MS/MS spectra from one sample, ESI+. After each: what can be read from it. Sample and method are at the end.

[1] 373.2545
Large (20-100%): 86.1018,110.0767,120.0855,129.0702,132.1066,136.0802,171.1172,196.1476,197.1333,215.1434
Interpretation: No formula scored well. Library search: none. Retention 3.3 min.

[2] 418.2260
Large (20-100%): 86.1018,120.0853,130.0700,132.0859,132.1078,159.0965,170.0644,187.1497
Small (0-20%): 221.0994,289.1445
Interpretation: No formula scored well. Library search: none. Retention 3.5 min.

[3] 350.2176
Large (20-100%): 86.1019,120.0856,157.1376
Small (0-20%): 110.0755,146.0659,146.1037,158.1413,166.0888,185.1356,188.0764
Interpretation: Best ion formula, uncertain: C20H32NO2S+. This scan alone may not settle the call. Some main peaks are unassigned, so the spectrum may be mixed. Retention 3.6 min.

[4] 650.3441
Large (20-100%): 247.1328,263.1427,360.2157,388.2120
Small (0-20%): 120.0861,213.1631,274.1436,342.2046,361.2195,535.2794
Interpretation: Ion C31H48N5O10+, likely [M+H]+ of C31H47N5O10; structure open. Likely class: Carboxylic acids and derivatives. Retention 3.8 min.
Peaks:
535.2794 = C26H39N4O8+
342.2046 = C16H28N3O5+
213.1631 = C16H21+

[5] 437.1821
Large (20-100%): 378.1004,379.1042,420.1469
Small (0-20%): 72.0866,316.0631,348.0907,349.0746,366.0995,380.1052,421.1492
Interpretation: Ranked ion formulas (unconfirmed): C23H25N4O5+, score 0.16. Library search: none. Retention 4.0 min.

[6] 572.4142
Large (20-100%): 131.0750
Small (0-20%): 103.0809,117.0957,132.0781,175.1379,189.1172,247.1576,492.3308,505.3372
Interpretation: Best ion formula, uncertain: C31H58NO8+. The call may need more than this one scan. Retention 5.5 min.

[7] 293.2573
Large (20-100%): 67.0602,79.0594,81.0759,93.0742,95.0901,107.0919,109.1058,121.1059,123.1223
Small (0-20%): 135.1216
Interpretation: No formula scored well. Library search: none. Retention 5.9 min.

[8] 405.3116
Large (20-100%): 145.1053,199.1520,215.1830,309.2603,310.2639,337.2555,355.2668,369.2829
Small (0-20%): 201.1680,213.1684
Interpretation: Best ion formula, uncertain: C27H42NaO+. Another ion of the same compound would help confirm this. Some main peaks are unassigned, so the spectrum may be mixed. Retention 6.8 min.

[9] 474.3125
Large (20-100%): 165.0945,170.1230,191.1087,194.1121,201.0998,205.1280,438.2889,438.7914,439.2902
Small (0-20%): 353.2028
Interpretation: Neutral losses: 2 H2O to 438.2889. No formula scored well. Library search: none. Retention 7.2 min.

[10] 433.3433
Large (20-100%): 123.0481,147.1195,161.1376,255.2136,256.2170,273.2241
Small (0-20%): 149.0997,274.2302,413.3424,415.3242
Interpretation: Ranked ion formulas (unconfirmed): C26H45N2O3+, score 0.14. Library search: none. Retention 7.2 min.

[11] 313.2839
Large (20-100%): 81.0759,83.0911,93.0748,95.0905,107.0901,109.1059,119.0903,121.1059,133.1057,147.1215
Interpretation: Best ion formula, uncertain: C18H37N2O2+. This scan alone may not settle the call. Some main peaks are unassigned, so the spectrum may be mixed. Retention 7.7 min.

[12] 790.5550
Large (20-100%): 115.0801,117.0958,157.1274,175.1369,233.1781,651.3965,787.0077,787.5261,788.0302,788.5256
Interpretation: Best ion formula, uncertain: C38H80NO15+. The call may need more than this one scan. Some main peaks are unassigned, so the spectrum may be mixed. Retention 9.0 min.

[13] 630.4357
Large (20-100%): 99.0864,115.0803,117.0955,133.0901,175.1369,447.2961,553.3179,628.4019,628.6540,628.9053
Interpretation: Reads as siloxane background ion. This scan alone may not settle the call. Retention 9.0 min.

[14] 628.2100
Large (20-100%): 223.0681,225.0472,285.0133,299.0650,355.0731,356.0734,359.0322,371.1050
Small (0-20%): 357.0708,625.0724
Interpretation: Reads as siloxane background ion. Retention 9.1 min.

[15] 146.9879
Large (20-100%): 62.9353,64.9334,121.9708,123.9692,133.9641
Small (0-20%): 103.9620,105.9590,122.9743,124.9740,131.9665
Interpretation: Reads as inorganic or metal-containing ion. Retention 10.4 min.

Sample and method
Sample origin: Mus musculus
Instrument: impact
Time: day 28 post-infection
Extract: 50% methanol
Health: healthy
Treatment: uninfected control
Method: LC-MS C18 positive ESI, maXis Impact
Infection phase: post
Latitude and longitude as deposited: 32.84 N, 117.26 W
Material: feces
